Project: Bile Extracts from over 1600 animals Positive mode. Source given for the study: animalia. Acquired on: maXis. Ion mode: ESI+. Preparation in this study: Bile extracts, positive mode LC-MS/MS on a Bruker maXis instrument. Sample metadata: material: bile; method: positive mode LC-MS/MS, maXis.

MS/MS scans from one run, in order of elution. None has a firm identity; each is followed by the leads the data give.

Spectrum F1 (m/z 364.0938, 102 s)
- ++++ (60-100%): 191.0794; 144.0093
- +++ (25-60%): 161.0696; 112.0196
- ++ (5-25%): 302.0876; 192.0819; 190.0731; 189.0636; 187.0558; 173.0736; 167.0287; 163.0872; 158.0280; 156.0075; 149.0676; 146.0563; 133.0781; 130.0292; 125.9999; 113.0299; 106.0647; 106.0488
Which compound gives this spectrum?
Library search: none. Ranked ion formulas (unconfirmed): C16H18N3O5S+ (score 0.10, explains 100%). Low-mass fragments fit 106.0488 C3H8NO3+.

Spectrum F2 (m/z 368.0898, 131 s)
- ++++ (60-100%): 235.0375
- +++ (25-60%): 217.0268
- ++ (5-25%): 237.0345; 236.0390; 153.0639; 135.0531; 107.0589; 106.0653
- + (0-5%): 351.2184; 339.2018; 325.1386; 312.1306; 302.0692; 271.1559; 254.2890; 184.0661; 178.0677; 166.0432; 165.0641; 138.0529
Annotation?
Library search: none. Ranked ion formulas (unconfirmed): C15H18N3O6S+ (score 0.43, explains 81%). Low-mass fragments fit 106.0653 C7H8N+.

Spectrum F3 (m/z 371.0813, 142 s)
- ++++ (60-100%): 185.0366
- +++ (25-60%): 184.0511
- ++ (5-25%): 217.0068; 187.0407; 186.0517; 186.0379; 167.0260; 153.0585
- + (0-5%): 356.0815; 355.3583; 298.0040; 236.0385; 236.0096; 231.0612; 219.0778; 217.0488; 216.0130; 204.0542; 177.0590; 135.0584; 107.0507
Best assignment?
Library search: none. Ranked ion formulas (unconfirmed): C17H15N4O4S+ (score 0.12, explains 97%).

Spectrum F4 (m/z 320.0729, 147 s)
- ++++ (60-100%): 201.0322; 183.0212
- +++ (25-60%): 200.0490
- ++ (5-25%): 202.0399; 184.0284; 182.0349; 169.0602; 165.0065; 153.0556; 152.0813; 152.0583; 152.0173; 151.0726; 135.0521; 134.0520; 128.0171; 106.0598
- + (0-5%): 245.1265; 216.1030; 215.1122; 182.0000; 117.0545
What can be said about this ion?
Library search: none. Ranked ion formulas (unconfirmed): C11H18N3O4S2+ (score 0.08, explains 97%).

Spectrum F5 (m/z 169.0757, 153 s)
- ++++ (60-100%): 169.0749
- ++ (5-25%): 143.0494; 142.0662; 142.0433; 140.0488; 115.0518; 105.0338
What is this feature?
Likely formula C11H8N2 ([M+H]+, ion C11H9N2+).

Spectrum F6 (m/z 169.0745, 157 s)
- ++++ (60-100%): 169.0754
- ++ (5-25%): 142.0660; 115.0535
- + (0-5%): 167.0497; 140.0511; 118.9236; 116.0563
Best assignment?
Tentatively Norharman, c1ccc2c(c1)[nH]c1cnccc12 (C11H8N2, [M+H]+). Estimated probability 0.53.
Peak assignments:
169.0754 C11H9N2+ (precursor)
142.0660 C10H8N+
115.0535 C9H7+
Chance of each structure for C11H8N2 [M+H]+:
0.53 Norharman, c1ccc2c(c1)[nH]c1cnccc12
0.04 5-Carboline, c1ccc2c(c1)[nH]c1ccncc12
0.43 none of these

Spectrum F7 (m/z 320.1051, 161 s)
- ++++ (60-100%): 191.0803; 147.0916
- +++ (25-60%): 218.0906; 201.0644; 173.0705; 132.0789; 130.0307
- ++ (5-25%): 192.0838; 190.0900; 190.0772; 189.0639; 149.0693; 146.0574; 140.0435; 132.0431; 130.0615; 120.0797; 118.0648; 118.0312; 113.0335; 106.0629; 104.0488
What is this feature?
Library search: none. Ranked ion formulas (unconfirmed): C15H18N3O3S+ (score 0.77, explains 100%). If right, neutral C15H17N3O3S, [M+H]+. Assuming C15H18N3O3S+: assigned ions: 218.0906 C11H12N3O2+, 201.0644 C11H9N2O2+, 191.0803 C10H11N2O2+, 189.0639 C10H9N2O2+, 173.0705 C10H9N2O+, 149.0693 C8H9N2O+, 147.0916 C9H11N2+, 146.0574 C4H8N3O3+, 140.0435 C5H6N3O2+, 132.0789 C9H10N+, 132.0431 C8H6NO+, 130.0615 C4H8N3O2+, 130.0307 C5H8NOS+, 120.0797 C8H10N+, 118.0648 C8H8N+, 118.0312 C4H8NOS+, 113.0335 C4H5N2O2+, 104.0488 C7H6N+.

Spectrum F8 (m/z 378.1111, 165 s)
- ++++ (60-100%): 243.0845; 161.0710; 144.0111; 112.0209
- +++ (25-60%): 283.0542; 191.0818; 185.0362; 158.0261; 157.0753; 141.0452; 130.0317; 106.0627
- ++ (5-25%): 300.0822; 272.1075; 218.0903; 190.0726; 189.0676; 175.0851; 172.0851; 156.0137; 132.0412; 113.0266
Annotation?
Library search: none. Ranked ion formulas (unconfirmed): C17H20N3O5S+ (score 0.55, explains 100%). If right, neutral C17H19N3O5S, [M+H]+. Assuming C17H20N3O5S+: assigned ions: 300.0822 C15H14N3O2S+, 283.0542 C15H11N2O2S+, 243.0845 C15H15OS+, 218.0903 C11H12N3O2+, 191.0818 C10H11N2O2+, 175.0851 C10H11N2O+, 172.0851 C10H10N3+, 161.0710 C9H9N2O+, 158.0261 C6H8NO2S+, 157.0753 C10H9N2+, 144.0111 C5H6NO2S+, 141.0452 C9H5N2+, 132.0412 C3H6N3O3+, 130.0317 C5H8NOS+, 112.0209 C5H6NS+.

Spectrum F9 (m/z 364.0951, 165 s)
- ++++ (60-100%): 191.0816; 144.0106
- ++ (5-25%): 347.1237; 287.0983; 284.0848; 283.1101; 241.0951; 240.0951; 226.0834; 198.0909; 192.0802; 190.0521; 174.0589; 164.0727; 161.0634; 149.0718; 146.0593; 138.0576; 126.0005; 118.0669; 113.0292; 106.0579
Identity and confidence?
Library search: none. Ranked ion formulas (unconfirmed): C16H18N3O5S+ (score 0.52, explains 92%). If right, neutral C16H17N3O5S, [M+H]+. Assuming C16H18N3O5S+: peaks explained: 284.0848 C15H14N3OS+, 283.1101 C16H15N2O3+, 241.0951 C14H13N2O2+, 240.0951 C10H14N3O4+, 191.0816 C10H11N2O2+, 190.0521 C7H12NO3S+, 174.0589 C7H12NO2S+, 161.0634 C7H13O2S+, 149.0718 C8H9N2O+, 146.0593 C9H8NO+, 144.0106 C5H6NO2S+, 138.0576 C4H12NO2S+, 126.0005 C5H4NOS+, 118.0669 C5H12NS+.

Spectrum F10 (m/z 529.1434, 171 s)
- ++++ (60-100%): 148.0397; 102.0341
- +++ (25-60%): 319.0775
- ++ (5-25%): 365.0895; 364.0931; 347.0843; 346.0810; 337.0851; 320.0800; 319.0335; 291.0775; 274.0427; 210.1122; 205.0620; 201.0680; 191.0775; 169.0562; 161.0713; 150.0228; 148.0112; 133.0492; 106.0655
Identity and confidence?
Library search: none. No formula scored well. Low-mass fragments fit 106.0655 C7H8N+, 102.0341 C7H4N+.

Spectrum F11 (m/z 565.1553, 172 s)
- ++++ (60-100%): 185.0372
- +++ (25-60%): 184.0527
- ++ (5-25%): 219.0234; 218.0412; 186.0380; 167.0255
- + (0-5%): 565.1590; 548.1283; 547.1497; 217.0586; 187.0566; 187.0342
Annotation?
[M+H]+ of C26H28O14; probably Isoschaftoside, O=c1cc(-c2ccc(O)cc2)oc2c(C3OC(CO)C(O)C(O)C3O)c(O)c(C3OCC(O)C(O)C3O)c(O)c12 or a near isomer. Likely class: Flavonoids. A better scan would help confirm this. Estimated probability 0.88.
Chance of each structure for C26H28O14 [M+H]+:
0.30 Schaftoside, O=c1cc(-c2ccc(O)cc2)oc2c(C3OCC(O)C(O)C3O)c(O)c(C3OC(CO)C(O)C(O)C3O)c(O)c12
0.24 Isoschaftoside, O=c1cc(-c2ccc(O)cc2)oc2c(C3OC(CO)C(O)C(O)C3O)c(O)c(C3OCC(O)C(O)C3O)c(O)c12
0.05 Apigenin 6-C-glucoside 8-C-arabinoside, O=c1cc(-c2ccc(O)cc2)oc2c(C3OC(CO)C(O)C3O)c(O)c(C3OC(CO)C(O)C(O)C3O)c(O)c12
0.03 O=c1cc(-c2ccc(O)cc2)oc2c(C3OC(CO)C(O)C(O)C3O)c(O)c(C3OC(CO)C(O)C3O)c(O)c12
0.38 none of these

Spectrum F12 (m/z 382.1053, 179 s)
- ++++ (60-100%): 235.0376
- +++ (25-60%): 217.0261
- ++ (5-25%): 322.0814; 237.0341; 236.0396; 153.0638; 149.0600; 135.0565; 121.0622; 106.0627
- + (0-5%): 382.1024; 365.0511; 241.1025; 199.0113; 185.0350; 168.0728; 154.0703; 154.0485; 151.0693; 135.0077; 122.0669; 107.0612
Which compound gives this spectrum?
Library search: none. Ranked ion formulas (unconfirmed): C16H20N3O6S+ (score 0.43, explains 96%).

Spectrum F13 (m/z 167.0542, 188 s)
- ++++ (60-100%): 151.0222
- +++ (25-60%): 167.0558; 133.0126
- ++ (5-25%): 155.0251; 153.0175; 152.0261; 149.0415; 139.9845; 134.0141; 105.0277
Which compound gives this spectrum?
Tentative composition C5H11O6+. A better scan would help confirm this. Estimated probability 0.74.
Peak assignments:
167.0558 C5H11O6+ (precursor)
151.0222 C4H7O6+
133.0126 C4H5O5+
Chance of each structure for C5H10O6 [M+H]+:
0.18 Xylonic acid, O=C(O)C(O)C(O)C(O)CO
0.82 none of these

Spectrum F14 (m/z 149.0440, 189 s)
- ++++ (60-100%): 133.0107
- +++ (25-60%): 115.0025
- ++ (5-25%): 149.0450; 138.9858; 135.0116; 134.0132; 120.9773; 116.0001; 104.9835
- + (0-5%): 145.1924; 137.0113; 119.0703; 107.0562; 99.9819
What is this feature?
Tentative composition C4H6N4NaO+. A better scan would help confirm this. Estimated probability 0.74.

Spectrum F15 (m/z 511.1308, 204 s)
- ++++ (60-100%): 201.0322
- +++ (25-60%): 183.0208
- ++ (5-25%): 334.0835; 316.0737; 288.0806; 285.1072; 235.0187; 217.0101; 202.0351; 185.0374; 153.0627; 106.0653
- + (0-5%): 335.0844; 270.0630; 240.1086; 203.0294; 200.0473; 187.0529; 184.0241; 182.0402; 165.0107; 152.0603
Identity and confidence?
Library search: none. Ranked ion formulas (unconfirmed): C20H23N4O12+ (score 0.62, explains 100%); C25H23N2O10+ (score 0.09, explains 100%). If right, neutral C20H22N4O12, [M+H]+. Assuming C20H23N4O12+: fragment formulas: 334.0835 C18H12N3O4+, 288.0806 C10H14N3O7+, 285.1072 C12H17N2O6+, 217.0101 C6H5N2O7+, 203.0294 C6H7N2O6+, 106.0653 C7H8N+.
